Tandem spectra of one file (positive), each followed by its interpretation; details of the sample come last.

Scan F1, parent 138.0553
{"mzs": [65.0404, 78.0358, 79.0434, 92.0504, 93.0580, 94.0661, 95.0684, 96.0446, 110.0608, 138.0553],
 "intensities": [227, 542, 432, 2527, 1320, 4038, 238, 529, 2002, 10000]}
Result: Ion formula C7H8NO2+; adduct and structure open. Likely class: Pyridines and derivatives. A better scan would help confirm this. Eluted at 17 s.
Annotated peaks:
- 92.0504 C6H6N+
- 93.0580 C6H7N+•
- 94.0661 C6H8N+
- 96.0446 C5H6NO+
- 110.0608 C6H8NO+
- 138.0553 C7H8NO2+ (precursor)

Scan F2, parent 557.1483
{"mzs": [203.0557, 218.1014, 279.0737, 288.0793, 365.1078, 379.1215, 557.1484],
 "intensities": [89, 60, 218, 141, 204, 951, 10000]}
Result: Ion formula C19H34KO16+; adduct and structure open. This ion alone may not settle the call. Eluted at 17 s.

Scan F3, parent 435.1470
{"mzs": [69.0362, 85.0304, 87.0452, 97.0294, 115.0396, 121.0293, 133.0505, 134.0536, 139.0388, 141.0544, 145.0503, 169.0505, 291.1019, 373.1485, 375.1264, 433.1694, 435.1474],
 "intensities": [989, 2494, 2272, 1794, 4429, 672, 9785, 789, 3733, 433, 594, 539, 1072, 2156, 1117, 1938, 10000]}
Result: C16H28NaO12+; most likely C16H28O12 as [M+Na]+. No structure assigned. A better scan would help confirm this. Eluted at 44 s.
Annotated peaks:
- 87.0452 C4H7O2+
- 97.0294 C5H5O2+
- 115.0396 C5H7O3+
- 121.0293 C7H5O2+
- 133.0505 C5H9O4+
- 139.0388 C7H7O3+
- 141.0544 C7H9O3+
- 145.0503 C6H9O4+
- 169.0505 C8H9O4+
- 373.1485 C15H26NaO9+
- 375.1264 C14H24NaO10+
- 435.1474 C16H28NaO12+ (precursor)

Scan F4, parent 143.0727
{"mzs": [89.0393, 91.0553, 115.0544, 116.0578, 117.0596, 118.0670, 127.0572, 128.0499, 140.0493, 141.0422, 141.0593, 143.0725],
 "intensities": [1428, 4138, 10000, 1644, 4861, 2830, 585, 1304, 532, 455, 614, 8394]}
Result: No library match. Formula: undetermined. Low-mass fragments fit 128.0499 C9H6N+, 115.0544 C9H7+, 89.0393 C7H5+. Eluted at 62 s.

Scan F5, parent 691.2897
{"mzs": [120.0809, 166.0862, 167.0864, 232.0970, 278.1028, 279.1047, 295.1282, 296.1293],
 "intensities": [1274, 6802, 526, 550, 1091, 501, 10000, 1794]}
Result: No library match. Formula: undetermined. Low-mass fragments fit 167.0864 C13H11+, 120.0809 C8H10N+. Eluted at 98 s.

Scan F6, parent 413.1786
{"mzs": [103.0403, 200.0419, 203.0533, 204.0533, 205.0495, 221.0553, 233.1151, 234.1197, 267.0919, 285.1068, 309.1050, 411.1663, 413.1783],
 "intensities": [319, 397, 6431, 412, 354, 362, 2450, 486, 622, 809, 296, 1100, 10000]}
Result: C18H30NaO9+; most likely C18H30O9 as [M+Na]+. No structure assigned. A better scan would help confirm this. Eluted at 190 s.
Annotated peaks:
- 203.0533 C6H12NaO6+
- 205.0495 C11H9O4+
- 233.1151 C12H18NaO3+
- 413.1783 C18H30NaO9+ (precursor)

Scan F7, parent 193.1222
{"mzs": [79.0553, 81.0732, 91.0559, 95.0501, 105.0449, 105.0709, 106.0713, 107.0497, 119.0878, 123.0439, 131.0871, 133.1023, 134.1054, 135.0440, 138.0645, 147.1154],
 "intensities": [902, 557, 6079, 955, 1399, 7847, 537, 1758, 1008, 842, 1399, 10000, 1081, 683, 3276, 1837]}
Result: Tentative composition C12H17O2+. This spectrum alone may not be enough to confirm it. Eluted at 191 s.
Annotated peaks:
- 79.0553 C6H7+
- 95.0501 C6H7O+
- 105.0709 C8H9+
- 107.0497 C7H7O+
- 123.0439 C7H7O2+
- 133.1023 C10H13+
- 135.0440 C8H7O2+
Ranked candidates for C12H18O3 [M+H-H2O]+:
- Jasmonic acid, CCC=CCC1C(=O)CCC1CC(=O)O (0.16)
- C=C1C2CCC(C=O)(C1(C)C)C2(O)OC (0.03)
- something else (0.81)

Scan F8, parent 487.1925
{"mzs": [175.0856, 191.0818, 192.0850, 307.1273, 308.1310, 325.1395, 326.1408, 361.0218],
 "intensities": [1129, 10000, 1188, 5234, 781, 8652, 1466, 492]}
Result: C21H31N2O11+; most likely C21H30N2O11 as [M+H]+. No structure assigned. Likely class: Diazanaphthalenes. Eluted at 192 s.
Annotated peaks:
- 191.0818 C10H11N2O2+
- 325.1395 C15H21N2O6+

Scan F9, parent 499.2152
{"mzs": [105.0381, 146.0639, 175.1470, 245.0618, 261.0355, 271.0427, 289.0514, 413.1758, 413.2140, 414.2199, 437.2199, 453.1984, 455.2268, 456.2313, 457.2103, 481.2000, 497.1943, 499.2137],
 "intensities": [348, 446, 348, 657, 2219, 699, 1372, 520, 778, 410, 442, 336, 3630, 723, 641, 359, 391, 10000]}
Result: Tentative composition C22H36NaO11+. Eluted at 222 s.

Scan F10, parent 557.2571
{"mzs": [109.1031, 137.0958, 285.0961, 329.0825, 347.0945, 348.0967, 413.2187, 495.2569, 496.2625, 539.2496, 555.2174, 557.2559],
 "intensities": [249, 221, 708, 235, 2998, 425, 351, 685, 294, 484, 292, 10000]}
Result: Tentative composition C25H42NaO12+. Eluted at 237 s.
Annotated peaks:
- 137.0958 C9H13O+
- 285.0961 C11H18NaO7+
- 347.0945 C12H20NaO10+
- 413.2187 C21H33O8+
- 495.2569 C24H40NaO9+
- 557.2559 C25H42NaO12+ (precursor)

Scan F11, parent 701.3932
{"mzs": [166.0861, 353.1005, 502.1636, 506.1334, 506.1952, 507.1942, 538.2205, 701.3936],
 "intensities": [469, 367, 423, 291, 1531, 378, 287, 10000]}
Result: Tentative composition C30H62NaO16+. This ion alone may not settle the call. Eluted at 244 s.

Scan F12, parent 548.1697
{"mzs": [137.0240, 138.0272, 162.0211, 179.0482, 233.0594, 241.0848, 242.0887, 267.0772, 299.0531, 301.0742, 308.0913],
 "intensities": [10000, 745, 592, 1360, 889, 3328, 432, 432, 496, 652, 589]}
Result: C25H30N3O9S+; most likely C25H29N3O9S as [M+H]+. No structure assigned. Likely class: Carboxylic acids and derivatives. Eluted at 257 s.
Annotated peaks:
- 137.0240 C7H5O3+
- 241.0848 C13H11N3O2+•
- 267.0772 C15H11N2O3+
- 299.0531 C20H11OS+
- 301.0742 C13H17O6S+

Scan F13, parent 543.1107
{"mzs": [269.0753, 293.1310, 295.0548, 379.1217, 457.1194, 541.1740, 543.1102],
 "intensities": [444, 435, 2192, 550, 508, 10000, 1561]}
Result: Ion formula C24H24NaO13+; adduct and structure open. This ion alone may not settle the call. Some main peaks are unassigned, so the spectrum may be mixed. Eluted at 259 s.

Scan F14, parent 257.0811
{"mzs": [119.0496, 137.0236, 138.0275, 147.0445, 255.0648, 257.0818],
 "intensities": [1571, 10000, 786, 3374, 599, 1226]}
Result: Likely isoliquiritigenin, O=C(C=Cc1ccc(O)cc1)c1ccc(O)cc1O or a close isomer (C15H12O4, [M+H]+). Likely class: Linear 1,3-diarylpropanoids. Eluted at 266 s.
Annotated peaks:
- 119.0496 C8H7O+
- 137.0236 C7H5O3+
- 147.0445 C9H7O2+
- 257.0818 C15H13O4+ (precursor)
Ranked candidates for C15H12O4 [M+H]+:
- isoliquiritigenin, O=C(C=Cc1ccc(O)cc1)c1ccc(O)cc1O (0.21)
- Liquiritigenin, O=C1CC(c2ccc(O)cc2)Oc2cc(O)ccc21 (0.12)
- something else (0.67)

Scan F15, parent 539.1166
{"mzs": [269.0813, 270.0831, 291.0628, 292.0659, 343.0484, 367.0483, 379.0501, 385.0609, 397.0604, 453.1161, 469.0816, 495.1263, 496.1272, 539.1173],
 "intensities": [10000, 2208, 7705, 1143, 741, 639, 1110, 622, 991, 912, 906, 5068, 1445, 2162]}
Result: Tentatively 6'-Malonyl Ononin, COc1ccc(-c2coc3cc(OC4OC(COC(=O)CC(=O)O)C(O)C(O)C4O)ccc3c2=O)cc1 or a related isomer (C25H24O12, [M+Na]+). Likely class: Isoflavonoids. Eluted at 276 s.
Annotated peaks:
- 269.0813 C16H13O4+
- 291.0628 C16H12NaO4+
- 453.1161 C22H22NaO9+
- 495.1263 C24H24NaO10+
- 539.1173 C25H24NaO12+ (precursor)
Ranked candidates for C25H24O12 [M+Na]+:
- 6'-Malonyl Ononin, COc1ccc(-c2coc3cc(OC4OC(COC(=O)CC(=O)O)C(O)C(O)C4O)ccc3c2=O)cc1 (0.59)
- Cc1ccc(-c2coc3cc(OC4OC(COC(=O)CC(=O)O)C(O)C(O)C4O)cc(O)c3c2=O)cc1 (0.05)
- COc1ccc2c(=O)c(-c3ccc(OC4OC(COC(=O)CC(=O)O)C(O)C(O)C4O)cc3)coc2c1 (in silico) (0.03)
- something else (0.33)

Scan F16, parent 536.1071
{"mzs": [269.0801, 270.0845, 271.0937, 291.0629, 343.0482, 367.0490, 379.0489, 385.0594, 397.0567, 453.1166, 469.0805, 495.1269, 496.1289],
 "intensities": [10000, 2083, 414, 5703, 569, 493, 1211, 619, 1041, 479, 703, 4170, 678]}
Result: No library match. Formula candidates: C24H23KN3O9+ 0.08. Eluted at 278 s.

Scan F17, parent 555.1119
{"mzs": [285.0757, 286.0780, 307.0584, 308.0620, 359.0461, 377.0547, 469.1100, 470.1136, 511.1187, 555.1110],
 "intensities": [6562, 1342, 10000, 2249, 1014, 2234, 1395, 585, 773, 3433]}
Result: Likely Biochanin A 7-(6-malonylglucoside), COc1ccc(-c2coc3cc(OC4OC(COC(=O)CC(=O)O)C(O)C(O)C4O)cc(O)c3c2=O)cc1 or a close isomer (C25H24O13, [M+Na]+). Eluted at 299 s.
Annotated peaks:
- 285.0757 C16H13O5+
- 307.0584 C16H12NaO5+
- 469.1100 C22H22NaO10+
- 555.1110 C25H24NaO13+ (precursor)
Ranked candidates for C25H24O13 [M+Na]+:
- Biochanin A 7-(6-malonylglucoside), COc1ccc(-c2coc3cc(OC4OC(COC(=O)CC(=O)O)C(O)C(O)C4O)cc(O)c3c2=O)cc1 (0.07)
- COc1ccc(-c2cc(=O)c3c(O)cc(OC4OC(COC(=O)CC(=O)O)C(O)C(O)C4O)cc3o2)cc1 (0.06)
- something else (0.87)

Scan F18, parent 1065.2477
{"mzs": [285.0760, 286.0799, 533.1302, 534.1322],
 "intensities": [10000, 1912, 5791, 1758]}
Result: Tentative composition C50H49O26+. This ion alone may not settle the call. Eluted at 301 s.
Annotated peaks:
- 285.0760 C16H13O5+

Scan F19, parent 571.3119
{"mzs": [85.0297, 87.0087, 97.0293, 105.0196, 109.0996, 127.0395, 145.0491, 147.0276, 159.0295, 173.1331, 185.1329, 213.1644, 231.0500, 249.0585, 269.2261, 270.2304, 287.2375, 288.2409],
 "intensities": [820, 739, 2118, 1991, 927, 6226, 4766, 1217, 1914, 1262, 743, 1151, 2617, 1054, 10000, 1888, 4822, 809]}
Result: Tentative composition C29H47O11+. Likely class: Prenol lipids. Eluted at 310 s.
Annotated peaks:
- 87.0087 C3H3O3+
- 97.0293 C5H5O2+
- 127.0395 C6H7O3+
- 145.0491 C6H9O4+
- 159.0295 C6H7O5+
- 173.1331 C13H17+
- 185.1329 C14H17+
- 213.1644 C16H21+
- 231.0500 C9H11O7+
- 269.2261 C20H29+
- 287.2375 C20H31O+

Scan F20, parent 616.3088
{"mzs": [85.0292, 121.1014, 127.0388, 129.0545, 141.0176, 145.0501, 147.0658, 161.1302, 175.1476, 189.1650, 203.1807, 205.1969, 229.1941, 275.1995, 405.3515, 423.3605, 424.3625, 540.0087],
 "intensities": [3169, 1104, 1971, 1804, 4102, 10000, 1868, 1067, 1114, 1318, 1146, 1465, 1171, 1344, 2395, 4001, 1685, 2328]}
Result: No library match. Formula: undetermined. Low-mass fragments fit 147.0658 C6H11O4+, 145.0501 C6H9O4+, 129.0545 C6H9O3+, 127.0388 C6H7O3+, 121.1014 C9H13+, 85.0292 C4H5O2+. Eluted at 320 s.

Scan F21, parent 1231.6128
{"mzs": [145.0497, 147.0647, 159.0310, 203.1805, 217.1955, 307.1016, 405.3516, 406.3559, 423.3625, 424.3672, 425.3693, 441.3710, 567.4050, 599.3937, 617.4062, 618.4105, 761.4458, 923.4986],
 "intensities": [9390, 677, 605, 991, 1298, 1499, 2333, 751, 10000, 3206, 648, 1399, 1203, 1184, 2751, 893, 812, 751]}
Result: C60H95O26+; most likely C60H94O26 as [M+H]+. No structure assigned. Eluted at 321 s.
Annotated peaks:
- 145.0497 C6H9O4+
- 147.0647 C6H11O4+
- 203.1805 C15H23+
- 217.1955 C16H25+
- 405.3516 C30H45+
- 423.3625 C30H47O+
- 761.4458 C42H65O12+
- 923.4986 C48H75O17+
Ranked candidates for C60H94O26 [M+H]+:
- CC1=C(OC2OC(CO)C(O)C(O)C2O)C(=O)CC(OC2CC(C)(C)CC3C4=CCC5C6(C)CCC(OC7OC(C(=O)O)C(O)C(O)C7OC7OC(CO)C(O)C(O)C7OC7OC(C)C(O)C(O)C7O)C(C)(CO)C6CCC5(C)C4(C)CCC23C)O1 (0.18)
- something else (0.82)

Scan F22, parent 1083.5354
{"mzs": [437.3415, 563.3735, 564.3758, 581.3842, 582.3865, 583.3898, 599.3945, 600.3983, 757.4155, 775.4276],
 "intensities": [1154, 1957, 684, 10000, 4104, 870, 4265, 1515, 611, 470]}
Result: Tentative composition C54H83O22+. Some main peaks are unassigned, so the spectrum may be mixed. Eluted at 330 s.

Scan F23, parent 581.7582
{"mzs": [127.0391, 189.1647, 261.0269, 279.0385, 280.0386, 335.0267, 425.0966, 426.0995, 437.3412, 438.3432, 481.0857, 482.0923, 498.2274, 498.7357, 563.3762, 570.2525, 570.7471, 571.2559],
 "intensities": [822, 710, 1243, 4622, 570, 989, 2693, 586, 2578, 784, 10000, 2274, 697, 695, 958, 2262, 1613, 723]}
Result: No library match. Formula: undetermined. Low-mass fragments fit 127.0391 C6H7O3+. Eluted at 330 s.

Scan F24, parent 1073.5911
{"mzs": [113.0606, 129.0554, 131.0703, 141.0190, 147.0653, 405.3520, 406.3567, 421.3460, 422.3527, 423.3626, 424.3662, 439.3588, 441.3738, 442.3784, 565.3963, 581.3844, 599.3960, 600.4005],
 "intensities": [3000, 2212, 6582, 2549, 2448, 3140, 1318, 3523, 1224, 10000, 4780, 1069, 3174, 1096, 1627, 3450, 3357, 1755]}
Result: C54H89O21+; most likely C54H88O21 as [M+H]+. No structure assigned. Likely class: Prenol lipids. Eluted at 331 s.
Annotated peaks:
- 113.0606 C6H9O2+
- 129.0554 C6H9O3+
- 131.0703 C6H11O3+
- 141.0190 C6H5O4+
- 147.0653 C6H11O4+
- 405.3520 C30H45+
- 421.3460 C30H45O+
- 423.3626 C30H47O+
- 439.3588 C30H47O2+
- 441.3738 C30H49O2+
- 599.3960 C36H55O7+

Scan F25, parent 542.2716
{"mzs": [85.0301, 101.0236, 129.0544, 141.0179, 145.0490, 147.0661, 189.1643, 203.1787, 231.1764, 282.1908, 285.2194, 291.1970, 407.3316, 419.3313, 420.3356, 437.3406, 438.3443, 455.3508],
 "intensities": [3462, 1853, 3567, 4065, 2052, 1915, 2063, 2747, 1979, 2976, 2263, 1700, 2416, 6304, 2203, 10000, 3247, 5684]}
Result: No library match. Formula: undetermined. Low-mass fragments fit 101.0236 C4H5O3+. Eluted at 331 s.

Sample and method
Source given for the study: food metagenome
Mass spectrometer: maXis
Extract: ethanol-water
Method: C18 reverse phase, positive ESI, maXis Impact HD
Material: food
Study: GFOP - Food - Plate1-26;28
Repository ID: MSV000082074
